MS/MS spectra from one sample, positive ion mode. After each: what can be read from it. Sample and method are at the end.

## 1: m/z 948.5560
1) 206.0196 <171> (C4H10NNaO5P+)
2) 226.9525 <78>
3) 290.0400 <386> (C8H14NNaO7P+)
4) 308.0492 <170>
5) 326.0616 <1000>
6) 327.0633 <91>
7) 645.4847 <141>
8) 649.5187 <709>
9) 650.5235 <240>
10) 743.4664 <162> (C43H68O8P+)
11) 786.5057 <78> (C43H74NNaO8P+)
12) 812.5150 <111>
13) 912.5344 <90>
14) 948.5576 <463> (C49H84NNaO13P+ (precursor))
Best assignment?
Ion C49H84NNaO13P+, likely [M+Na]+ of C49H84NO13P; structure open. Likely class: Glycerophospholipids. This scan alone may not settle the call. Estimated probability 0.85. tR 9.7 min.
Chance of each structure for C49H84NO13P [M+Na]+: 0.37 CCC=CCC=CCC=CCC=CCC=CCC=CCCC(=O)OC(COC(=O)CCCCCCCCCCCCCCC)COP(=O)(O)OCCNCC1(O)OCC(O)C(O)C1O; 0.06 CCCCCC=CCC=CCC=CCC=CCCCC(=O)OC(COC(=O)CCCCCCCC=CCC=CCCCCC)COP(=O)(O)OCCNCC1(O)OCC(O)C(O)C1O; 0.57 none of these

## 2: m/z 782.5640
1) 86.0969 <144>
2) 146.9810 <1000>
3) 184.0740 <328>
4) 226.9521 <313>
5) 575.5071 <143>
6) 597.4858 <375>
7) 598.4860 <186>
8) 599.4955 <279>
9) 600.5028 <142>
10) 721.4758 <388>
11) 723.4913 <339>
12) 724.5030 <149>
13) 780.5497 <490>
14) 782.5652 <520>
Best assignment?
Best ion formula, uncertain: C42H82NNaO8P+. tR 12.0 min.

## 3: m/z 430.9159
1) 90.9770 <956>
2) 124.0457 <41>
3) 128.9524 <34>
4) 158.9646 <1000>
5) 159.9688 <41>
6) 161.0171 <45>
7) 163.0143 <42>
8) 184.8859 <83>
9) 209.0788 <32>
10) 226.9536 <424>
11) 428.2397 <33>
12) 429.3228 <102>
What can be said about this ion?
Probably not a sample metabolite as such: salt cluster ion, C6H6O12Na7+. Estimated probability 0.84. tR 9.9 min.

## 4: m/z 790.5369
1) 120.9659 <60>
2) 164.0085 <152>
3) 184.0735 <1000> (C5H15NO4P+)
4) 185.0772 <63>
5) 627.5330 <63>
6) 649.5169 <205>
7) 650.5189 <92>
8) 651.5321 <83>
9) 747.4907 <85>
10) 748.4961 <35>
11) 787.0392 <37>
12) 787.5465 <32>
13) 788.6143 <69>
14) 790.5353 <151> (C45H77NO8P+ (precursor))
Which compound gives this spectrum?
Composition C45H77NO8P+; not identified further. Likely class: Glycerophospholipids. This scan alone may not settle the call. Estimated probability 0.90. tR 9.5 min.

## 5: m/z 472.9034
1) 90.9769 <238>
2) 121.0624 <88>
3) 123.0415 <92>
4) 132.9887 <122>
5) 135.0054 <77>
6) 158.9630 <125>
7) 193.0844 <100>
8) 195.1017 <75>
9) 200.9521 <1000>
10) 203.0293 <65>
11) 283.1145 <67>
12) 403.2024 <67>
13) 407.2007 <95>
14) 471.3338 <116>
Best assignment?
Reads as inorganic or metal-containing ion. Estimated probability 0.80. tR 10.9 min.

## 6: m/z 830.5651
1) 146.9819 <516> (C2H5NaO4P+)
2) 184.0737 <1000>
3) 645.4856 <168>
4) 646.4842 <96>
5) 647.5000 <417>
6) 648.5060 <165>
7) 649.5158 <389>
8) 650.5175 <124>
9) 769.4762 <105>
10) 771.4896 <310>
11) 772.4977 <155>
12) 773.5077 <245>
13) 828.5496 <106>
14) 830.5639 <432> (C46H82NNaO8P+ (precursor))
Annotation?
Composition C46H82NNaO8P+; not identified further. Likely class: Glycerophospholipids. This scan alone may not settle the call. Estimated probability 0.90. tR 9.6 min.

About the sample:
Sample origin: Mus musculus
MS platform: maXis
Preparation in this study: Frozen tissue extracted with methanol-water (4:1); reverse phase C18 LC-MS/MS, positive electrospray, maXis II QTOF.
Medium: protein restricted
Extract: methanol-water (4:1)
Latitude and longitude as deposited: 32.88 N, 117.23 W
Method: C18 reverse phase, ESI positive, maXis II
Treatment: gavage of labeled Tyr-CA
Sex: male
Material: liver
Project: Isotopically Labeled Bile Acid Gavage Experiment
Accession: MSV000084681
